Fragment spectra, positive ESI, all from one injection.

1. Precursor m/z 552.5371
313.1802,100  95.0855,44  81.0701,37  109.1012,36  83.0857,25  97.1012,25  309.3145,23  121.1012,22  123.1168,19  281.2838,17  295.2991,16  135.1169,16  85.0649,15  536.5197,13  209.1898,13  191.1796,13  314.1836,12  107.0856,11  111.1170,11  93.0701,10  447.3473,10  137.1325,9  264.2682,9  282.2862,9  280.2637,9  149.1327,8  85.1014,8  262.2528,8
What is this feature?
Fragments with one fitting formula: 137.1325 C10H17+, 111.1170 C8H15+, 109.1012 C8H13+, 107.0856 C8H11+, 97.1012 C7H13+, 95.0855 C7H11+, 93.0701 C7H9+, 85.1014 C6H13+, 85.0649 C5H9O+, 83.0857 C6H11+, 81.0701 C6H9+. Formula: undetermined. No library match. RT = 9.0 min

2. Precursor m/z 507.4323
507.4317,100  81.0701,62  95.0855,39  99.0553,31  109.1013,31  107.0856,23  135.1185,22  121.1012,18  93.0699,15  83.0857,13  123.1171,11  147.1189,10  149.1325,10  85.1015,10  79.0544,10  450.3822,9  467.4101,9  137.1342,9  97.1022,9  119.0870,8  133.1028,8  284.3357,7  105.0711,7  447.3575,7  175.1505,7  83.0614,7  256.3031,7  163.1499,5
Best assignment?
Fragments with one fitting formula: 109.1013 C8H13+, 107.0856 C8H11+, 99.0553 C4H7N2O+, 95.0855 C7H11+, 93.0699 C7H9+, 85.1015 C6H13+, 83.0857 C6H11+, 81.0701 C6H9+, 79.0544 C6H7+. Tentative formulas, best first: C34H55N2O+ 0.11. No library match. RT = 9.3 min

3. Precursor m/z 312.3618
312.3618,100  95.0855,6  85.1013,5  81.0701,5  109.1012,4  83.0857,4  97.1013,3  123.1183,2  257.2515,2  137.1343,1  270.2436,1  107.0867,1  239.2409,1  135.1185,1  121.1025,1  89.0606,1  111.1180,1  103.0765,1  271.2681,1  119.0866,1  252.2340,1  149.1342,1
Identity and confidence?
Fragments with one fitting formula: 109.1012 C8H13+, 97.1013 C7H13+, 95.0855 C7H11+, 89.0606 C4H9O2+, 85.1013 C6H13+, 83.0857 C6H11+, 81.0701 C6H9+. Tentative formulas, best first: C21H46N+ 0.48. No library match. RT = 9.8 min

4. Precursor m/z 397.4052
201.1849,100[C12H25O2+]  229.2163,81[C14H29O2+]  145.1223,52[C8H17O2+]  85.1013,44[C6H13+]  103.0753,42[C5H11O2+]  89.0598,41  117.0910,19[C6H13O2+]  95.0857,16[C7H11+]  83.0857,14[C6H11+]  230.2201,14  141.1273,13[C9H17O+]  202.1917,13  109.1013,10[C8H13+]  101.0599,10[C5H9O2+]  81.0708,10[C6H9+]  97.1023,8  129.0562,8  169.1247,8  107.0866,7  219.1992,7  380.3961,7  147.0669,6  146.1273,6  135.1181,5  131.1081,5  247.2292,5  111.0811,3  155.1450,3
Which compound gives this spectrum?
Probably FA 25:0 methyl ester, C26H52O2, as [M+H]+. RT = 9.0 min

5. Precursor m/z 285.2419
285.2420,100[C17H33O3+ precursor]  95.0856,36[C7H11+]  85.1013,24[C6H13+]  81.0701,23[C6H9+]  109.1012,19[C8H13+]  97.1013,11[C7H13+]  83.0857,9[C6H11+]  229.2160,9[C14H29O2+]  123.1169,8  211.2059,7[C14H27O+]  103.0754,5[C5H11O2+]  111.1167,5[C8H15+]  137.1343,5  89.0599,5  96.0899,4  149.1343,3  110.1058,3  135.1183,3  243.2354,3  86.1051,2  93.0704,2[C7H9+]  85.0655,1[C5H9O+]  107.0864,1  121.1021,1  268.2674,1  124.1211,1  84.0896,1  175.1505,1
Best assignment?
Tentatively the lipid MG 14:0 (C17H34O4, [M+H-H2O]+). RT = 9.9 min

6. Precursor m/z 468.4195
468.4199,100[C32H54NO+ precursor]  81.0701,47[C6H9+]  95.0856,31[C7H11+]  109.1012,27[C8H13+]  107.0856,18[C8H11+]  135.1169,17  121.1012,16  123.1168,12  137.1328,11[C10H17+]  226.2202,11  149.1326,11  93.0699,10[C7H9+]  84.0809,9[C5H10N+]  244.2630,7[C15H34NO+]  83.0858,7[C6H11+]  85.0285,7  147.1184,6  447.3555,6  133.1030,5  97.1022,5  119.0867,5  409.3891,5  254.2510,4  368.3578,4  85.1021,4[C6H13+]  177.1657,3  191.1813,3  189.1647,3[C14H21+]
Identity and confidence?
Ion formula probably C32H54NO+. RT = 9.3 min.
Chance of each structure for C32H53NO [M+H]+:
C=C(C)C1CCC2(C)CCC3(C)C(CCC4C5(C)CCC(NC(C)=O)C(C)(C)C5CCC43C)C12 (in silico) 0.07
CC(=O)N(CC=C(C)CCC=C(C)CCC=C(C)C)CC=C(C)CCC=C(C)CCC=C(C)C 0.04
other 0.89

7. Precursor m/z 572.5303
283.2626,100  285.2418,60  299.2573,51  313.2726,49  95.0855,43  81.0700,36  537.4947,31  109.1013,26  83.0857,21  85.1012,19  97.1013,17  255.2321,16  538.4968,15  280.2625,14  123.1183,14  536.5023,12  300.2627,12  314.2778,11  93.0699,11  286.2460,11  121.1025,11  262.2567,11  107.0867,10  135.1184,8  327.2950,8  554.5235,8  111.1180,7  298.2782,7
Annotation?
Neutral losses: H2O + NH3 to 537.4947. Fragments with one fitting formula: 109.1013 C8H13+, 97.1013 C7H13+, 95.0855 C7H11+, 93.0699 C7H9+, 85.1012 C6H13+, 83.0857 C6H11+, 81.0700 C6H9+. Formula: undetermined. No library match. RT = 9.0 min

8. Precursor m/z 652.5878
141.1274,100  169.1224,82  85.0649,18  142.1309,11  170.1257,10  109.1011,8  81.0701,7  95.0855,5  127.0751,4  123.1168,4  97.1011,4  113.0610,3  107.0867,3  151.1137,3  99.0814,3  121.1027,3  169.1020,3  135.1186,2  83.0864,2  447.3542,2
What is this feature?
Tentative formulas, best first: C40H78NO5+ 0.80. The first would be C40H74O5 as [M+NH4]+. If C40H78NO5+: assigned ions: 169.1224 C10H17O2+, 141.1274 C9H17O+, 127.0751 C7H11O2+, 109.1011 C8H13+, 95.0855 C7H11+, 85.0649 C5H9O+, 81.0701 C6H9+. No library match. RT = 9.1 min

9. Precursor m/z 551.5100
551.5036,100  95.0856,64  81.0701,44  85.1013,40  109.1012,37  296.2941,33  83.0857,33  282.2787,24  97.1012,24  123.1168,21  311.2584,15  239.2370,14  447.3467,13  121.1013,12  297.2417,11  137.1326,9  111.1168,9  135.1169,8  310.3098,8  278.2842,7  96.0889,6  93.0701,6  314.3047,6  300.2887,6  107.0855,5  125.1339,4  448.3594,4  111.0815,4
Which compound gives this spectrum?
Fragments with one fitting formula: 137.1326 C10H17+, 111.1168 C8H15+, 109.1012 C8H13+, 107.0855 C8H11+, 97.1012 C7H13+, 95.0856 C7H11+, 93.0701 C7H9+, 85.1013 C6H13+, 83.0857 C6H11+, 81.0701 C6H9+. Formula: undetermined. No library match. RT = 9.7 min

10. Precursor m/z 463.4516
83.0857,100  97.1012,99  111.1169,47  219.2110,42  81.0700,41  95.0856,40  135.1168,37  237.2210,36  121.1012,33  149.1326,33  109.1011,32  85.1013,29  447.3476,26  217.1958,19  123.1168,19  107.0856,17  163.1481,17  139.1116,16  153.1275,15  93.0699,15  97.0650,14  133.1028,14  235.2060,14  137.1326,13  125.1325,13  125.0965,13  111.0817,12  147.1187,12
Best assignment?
Tentative formulas, best first: C31H59O2+ 0.84. If C31H59O2+: main product ions: 237.2210 C16H29O+, 235.2060 C16H27O+, 219.2110 C16H27+, 217.1958 C16H25+, 163.1481 C12H19+, 153.1275 C10H17O+, 139.1116 C9H15O+, 137.1326 C10H17+, 125.1325 C9H17+, 125.0965 C8H13O+, 111.1169 C8H15+, 109.1011 C8H13+, 107.0856 C8H11+, 97.1012 C7H13+, 97.0650 C6H9O+, 95.0856 C7H11+, 93.0699 C7H9+, 85.1013 C6H13+, 83.0857 C6H11+, 81.0700 C6H9+. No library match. RT = 10.0 min

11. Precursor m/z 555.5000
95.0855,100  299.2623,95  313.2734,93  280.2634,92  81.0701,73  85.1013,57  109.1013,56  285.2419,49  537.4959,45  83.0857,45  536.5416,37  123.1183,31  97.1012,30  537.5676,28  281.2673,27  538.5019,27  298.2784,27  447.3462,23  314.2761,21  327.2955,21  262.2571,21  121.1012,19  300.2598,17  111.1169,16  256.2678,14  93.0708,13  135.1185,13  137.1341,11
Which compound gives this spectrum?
Likely formula C34H66O5 ([M+H]+, ion C34H67O5+). RT = 9.0 min

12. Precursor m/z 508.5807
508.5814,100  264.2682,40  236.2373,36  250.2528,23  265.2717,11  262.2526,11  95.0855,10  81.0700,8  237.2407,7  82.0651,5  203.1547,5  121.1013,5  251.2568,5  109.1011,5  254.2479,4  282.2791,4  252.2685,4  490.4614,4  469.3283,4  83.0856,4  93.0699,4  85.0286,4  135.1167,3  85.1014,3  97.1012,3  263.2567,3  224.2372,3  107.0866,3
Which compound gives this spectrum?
Ion formula probably C35H74N+. RT = 8.9 min

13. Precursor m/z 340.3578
340.3576,100[C22H46NO+ precursor]  88.0758,8[C4H10NO+]  102.0914,5[C5H12NO+]  95.0855,4[C7H11+]  83.0856,3[C6H11+]  298.2733,3  97.1012,3[C7H13+]  81.0701,3[C6H9+]  109.1012,2[C8H13+]  116.1072,2[C6H14NO+]  280.2631,1  121.1012,1  111.1171,1[C8H15+]  257.2509,1  93.0708,1[C7H9+]  123.1181,1  130.1241,1  135.1181,1  107.0868,1  100.0766,1[C5H10NO+]  156.1765,1  182.1201,1  200.2032,1  149.1344,1  98.1055,1  324.2564,1
What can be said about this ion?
Tentatively Docosanamide, CCCCCCCCCCCCCCCCCCCCCC(N)=O or a related isomer (C22H45NO, [M+H]+). RT = 9.0 min.
Chance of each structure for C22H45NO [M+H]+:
Docosanamide, CCCCCCCCCCCCCCCCCCCCCC(N)=O 0.52
other 0.48

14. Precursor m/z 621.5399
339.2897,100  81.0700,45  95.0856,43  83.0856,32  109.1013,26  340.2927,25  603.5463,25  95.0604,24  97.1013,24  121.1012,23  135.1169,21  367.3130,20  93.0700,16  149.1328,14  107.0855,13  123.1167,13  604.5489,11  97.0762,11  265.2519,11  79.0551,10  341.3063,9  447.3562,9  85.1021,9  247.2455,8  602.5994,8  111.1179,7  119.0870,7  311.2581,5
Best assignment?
Fragments with one fitting formula: 109.1013 C8H13+, 107.0855 C8H11+, 97.1013 C7H13+, 97.0762 C5H9N2+, 95.0856 C7H11+, 95.0604 C5H7N2+, 93.0700 C7H9+, 83.0856 C6H11+, 81.0700 C6H9+, 79.0551 C6H7+. Formula: undetermined. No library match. RT = 9.8 min

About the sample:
Listed for the study as a whole: Homo sapiens, Propionibacterium acnes
Mass spectrometer: Q Exactive
Preparation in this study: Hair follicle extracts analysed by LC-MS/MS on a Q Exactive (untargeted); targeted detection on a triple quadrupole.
Title: hair follicles propimycin detection
Keywords: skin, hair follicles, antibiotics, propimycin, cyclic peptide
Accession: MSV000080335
